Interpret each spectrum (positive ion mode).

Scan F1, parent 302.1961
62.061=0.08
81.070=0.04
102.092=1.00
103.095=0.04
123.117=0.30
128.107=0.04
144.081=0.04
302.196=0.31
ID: Main product ions: 123.117 C9H15+, 102.092 C5H12NO+, 81.070 C6H9+, 62.061 C2H8NO+. [M+H]+ of C15H27NO5; best candidate, uncertain: CC1(C)CC(OC(=O)CCC(=O)O)CC(C)(C)N1CCO. Observed at 246 s.
Possible structures for C15H27NO5 [M+H]+ (probability): CC1(C)CC(OC(=O)CCC(=O)O)CC(C)(C)N1CCO (0.65); CC1(C)CC(O)CC(C)(C)N1CCOC(=O)CCC(=O)O (0.05); CCON1C(C)(C)CC(OC(=O)CCC(=O)O)CC1(C)C (0.04); CC(O)N1C(C)(C)CC(OC(=O)CCC(=O)O)CC1(C)C (0.03); none of these (0.23)

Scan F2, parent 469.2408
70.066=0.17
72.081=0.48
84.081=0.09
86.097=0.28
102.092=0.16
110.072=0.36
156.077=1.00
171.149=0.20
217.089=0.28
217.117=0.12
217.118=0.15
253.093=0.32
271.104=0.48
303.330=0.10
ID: Assigned ions: 271.104 C10H15N4O5+, 253.093 C10H13N4O4+, 156.077 C6H10N3O2+, 110.072 C5H8N3+, 86.097 C5H12N+, 72.081 C4H10N+. Tentative composition C20H33N6O7+. Observed at 378 s.

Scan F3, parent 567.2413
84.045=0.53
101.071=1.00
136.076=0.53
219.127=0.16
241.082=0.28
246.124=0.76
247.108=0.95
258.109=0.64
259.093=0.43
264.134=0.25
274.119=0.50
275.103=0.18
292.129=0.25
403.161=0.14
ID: Peaks explained: 247.108 C13H15N2O3+, 246.124 C13H16N3O2+, 101.071 C4H9N2O+. Tentative composition C24H35N6O10+. Observed at 159 s.
Possible structures for C24H34N6O10 [M+H]+ (probability): NC(=O)CCC(NC(=O)C(N)Cc1ccc(O)cc1)C(=O)NC(CCC(N)=O)C(=O)NC(CCC(=O)O)C(=O)O (0.19); Glu-Gln-Gln-Tyr, NC(=O)CCC(NC(=O)C(N)CCC(=O)O)C(=O)NC(CCC(N)=O)C(=O)NC(Cc1ccc(O)cc1)C(=O)O (0.04); none of these (0.77)

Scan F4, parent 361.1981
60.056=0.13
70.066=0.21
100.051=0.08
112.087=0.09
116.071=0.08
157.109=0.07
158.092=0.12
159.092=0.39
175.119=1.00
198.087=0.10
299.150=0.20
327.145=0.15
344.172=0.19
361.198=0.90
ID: Assigned ions: 175.119 C6H15N4O2+, 159.092 C10H11N2+, 70.066 C4H8N+. [M+H]+ of C17H24N6O3; a weak lead is tryptophylarginine, NC(N)=NCCCC(NC(=O)C(N)Cc1c[nH]c2ccccc12)C(=O)O or something close to it. Observed at 182 s.
Possible structures for C17H24N6O3 [M+H]+ (probability): tryptophylarginine, NC(N)=NCCCC(NC(=O)C(N)Cc1c[nH]c2ccccc12)C(=O)O (0.54); N=C(N)NCCCC(N)C(=O)NC(Cc1c[nH]c2ccccc12)C(=O)O (0.10); none of these (0.36)

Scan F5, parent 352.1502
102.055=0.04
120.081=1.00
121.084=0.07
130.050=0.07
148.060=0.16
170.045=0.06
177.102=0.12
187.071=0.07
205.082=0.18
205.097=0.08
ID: Assigned ions: 205.082 C7H13N2O5+, 177.102 C10H13N2O+, 148.060 C5H10NO4+, 120.081 C8H10N+. [M+H]+ of C16H21N3O6; probably Phe-Gly-Glu, NC(Cc1ccccc1)C(=O)NCC(=O)NC(CCC(=O)O)C(=O)O or a near isomer. Class: Polypeptides. Observed at 250 s.
Possible structures for C16H21N3O6 [M+H]+ (probability): Phe-Gly-Glu, NC(Cc1ccccc1)C(=O)NCC(=O)NC(CCC(=O)O)C(=O)O (0.74); none of these (0.26)

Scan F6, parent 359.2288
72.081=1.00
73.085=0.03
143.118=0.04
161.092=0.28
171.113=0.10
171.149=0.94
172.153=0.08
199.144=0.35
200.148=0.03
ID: Assigned ions: 171.149 C9H19N2O+, 72.081 C4H10N+. [M+H]+ of C16H30N4O5; a weak lead is CC(NC(=O)C(C)NC(=O)C(NC(=O)C(N)C(C)C)C(C)C)C(=O)O or something close to it. Class: Polypeptides. Observed at 190 s.
Possible structures for C16H30N4O5 [M+H]+ (probability): CC(NC(=O)C(C)NC(=O)C(NC(=O)C(N)C(C)C)C(C)C)C(=O)O (0.67); none of these (0.33)

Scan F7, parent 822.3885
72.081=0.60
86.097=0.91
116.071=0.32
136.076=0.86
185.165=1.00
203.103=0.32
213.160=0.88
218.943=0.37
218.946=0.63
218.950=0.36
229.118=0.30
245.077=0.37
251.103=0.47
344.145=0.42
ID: By mass alone: 136.076 C8H10NO+, 86.097 C5H12N+, 72.081 C4H10N+. Often a marker: 136.076 (tyrosine immonium), 86.097 (leucine or isoleucine immonium); isomers are possible. Observed at 503 s.

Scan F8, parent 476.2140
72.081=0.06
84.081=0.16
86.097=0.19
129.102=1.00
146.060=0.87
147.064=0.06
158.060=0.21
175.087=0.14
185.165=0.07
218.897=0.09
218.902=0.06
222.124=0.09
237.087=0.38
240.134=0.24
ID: Likely formula C22H29N5O7 ([M+H]+, ion C22H30N5O7+). Observed at 187 s.
Possible structures for C22H29N5O7 [M+H]+ (probability): NCCCCC(NC(=O)C1CCC(=O)N1)C(=O)NC(CC1(O)C(=O)Nc2ccccc21)C(=O)O (in silico) (0.19); none of these (0.81)

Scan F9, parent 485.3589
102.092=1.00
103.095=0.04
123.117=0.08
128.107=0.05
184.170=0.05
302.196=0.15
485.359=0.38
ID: Fragments: 302.196 C15H28NO5+, 184.170 C11H22NO+, 128.107 C7H14NO+, 123.117 C9H15+, 102.092 C5H12NO+. [M+H]+ of C26H48N2O6, probably CC1(C)CC(OC(=O)CCC(=O)OC2CC(C)(C)N(CCO)C(C)(C)C2)CC(C)(C)N1CCO. Observed at 332 s.
Possible structures for C26H48N2O6 [M+H]+ (probability): CC1(C)CC(OC(=O)CCC(=O)OC2CC(C)(C)N(CCO)C(C)(C)C2)CC(C)(C)N1CCO (0.72); CCON1C(C)(C)CC(OC(=O)CCC(=O)OC2CC(C)(C)N(OCC)C(C)(C)C2)CC1(C)C (0.04); none of these (0.24)

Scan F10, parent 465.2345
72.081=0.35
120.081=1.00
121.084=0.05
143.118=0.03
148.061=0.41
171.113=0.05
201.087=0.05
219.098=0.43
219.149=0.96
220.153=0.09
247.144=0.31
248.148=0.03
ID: Assigned ions: 247.144 C14H19N2O2+, 219.149 C13H19N2O+, 219.098 C8H15N2O5+, 148.061 C5H10NO4+, 120.081 C8H10N+, 72.081 C4H10N+. [M+H]+ of C22H32N4O7; a weak lead is CC(NC(=O)C(NC(=O)C(N)Cc1ccccc1)C(C)C)C(=O)NC(CCC(=O)O)C(=O)O or something close to it. Observed at 334 s.
Possible structures for C22H32N4O7 [M+H]+ (probability): CC(NC(=O)C(NC(=O)C(N)Cc1ccccc1)C(C)C)C(=O)NC(CCC(=O)O)C(=O)O (0.51); none of these (0.49)

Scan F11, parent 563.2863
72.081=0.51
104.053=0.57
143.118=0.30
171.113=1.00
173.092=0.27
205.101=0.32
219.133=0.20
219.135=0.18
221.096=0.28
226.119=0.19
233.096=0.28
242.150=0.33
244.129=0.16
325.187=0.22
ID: By mass alone: 173.092 C7H13N2O3+, 143.118 C7H15N2O+, 72.081 C4H10N+. Observed at 313 s.

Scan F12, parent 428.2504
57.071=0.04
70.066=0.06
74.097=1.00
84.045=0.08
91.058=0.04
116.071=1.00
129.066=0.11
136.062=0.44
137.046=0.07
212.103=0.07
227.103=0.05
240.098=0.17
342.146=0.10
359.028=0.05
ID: Peaks explained: 240.098 C10H14N3O4+, 129.066 C5H9N2O2+, 116.071 C5H10NO2+, 74.097 C4H12N+. Tentative composition C19H34N5O6+. Observed at 170 s.

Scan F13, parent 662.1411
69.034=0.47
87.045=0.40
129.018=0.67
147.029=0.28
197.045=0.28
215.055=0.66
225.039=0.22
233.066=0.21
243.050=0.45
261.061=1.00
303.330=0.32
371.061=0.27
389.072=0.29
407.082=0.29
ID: Fragments: 261.061 C10H13O8+, 215.055 C9H11O6+, 129.018 C5H5O4+. Likely formula C22H28O22 ([M+NH4]+, ion C22H32NO22+). Observed at 209 s.
Possible structures for C22H28O22 [M+NH4]+ (probability): O=C(O)CC(O)(CC(=O)OCC(O)C(COC(=O)CC(O)(CC(=O)O)C(=O)O)OC(=O)CC(O)(CC(=O)O)C(=O)O)C(=O)O (in silico) (0.12); O=C(O)CC(O)(CC(=O)OCC(OC(=O)CC(O)(CC(=O)O)C(=O)O)C(CO)OC(=O)CC(O)(CC(=O)O)C(=O)O)C(=O)O (in silico) (0.03); none of these (0.85)

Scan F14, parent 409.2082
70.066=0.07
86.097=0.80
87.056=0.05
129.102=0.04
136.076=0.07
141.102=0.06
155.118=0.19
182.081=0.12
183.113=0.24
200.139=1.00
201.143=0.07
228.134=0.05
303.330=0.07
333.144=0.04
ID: Fragments: 200.139 C9H18N3O2+, 183.113 C9H15N2O2+, 155.118 C8H15N2O+, 86.097 C5H12N+. [M+H]+ of C19H28N4O6; a weak lead is Asn-Leu-Tyr, CC(C)CC(NC(=O)C(N)CC(N)=O)C(=O)NC(Cc1ccc(O)cc1)C(=O)O or something close to it. Observed at 437 s.
Possible structures for C19H28N4O6 [M+H]+ (probability): Asn-Leu-Tyr, CC(C)CC(NC(=O)C(N)CC(N)=O)C(=O)NC(Cc1ccc(O)cc1)C(=O)O (0.42); Asn-Ile-Tyr, CCC(C)C(NC(=O)C(N)CC(N)=O)C(=O)NC(Cc1ccc(O)cc1)C(=O)O (0.10); none of these (0.48)

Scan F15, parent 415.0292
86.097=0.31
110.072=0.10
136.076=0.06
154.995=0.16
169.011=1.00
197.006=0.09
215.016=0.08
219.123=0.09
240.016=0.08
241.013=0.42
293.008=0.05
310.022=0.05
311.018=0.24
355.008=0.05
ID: By mass alone: 136.076 C8H10NO+, 110.072 C5H8N3+, 86.097 C5H12N+. Often a marker: 86.097 (leucine or isoleucine immonium); isomers are possible. Observed at 157 s.

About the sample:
Organism or sample type: Vipera
MS platform: Q Exactive HF
Study design: Top-down proteomics of venoms from twelve Turkish viper species. Each venom was analysed native and after reduction with TCEP to characterise venom proteoforms including disulfide-bonded ones.
Preparation in this study: Venom samples analysed native or reduced with TCEP; top-down LC-MS/MS on Q Exactive HF.
Treatment: native (not reduced)
Material: venom
Data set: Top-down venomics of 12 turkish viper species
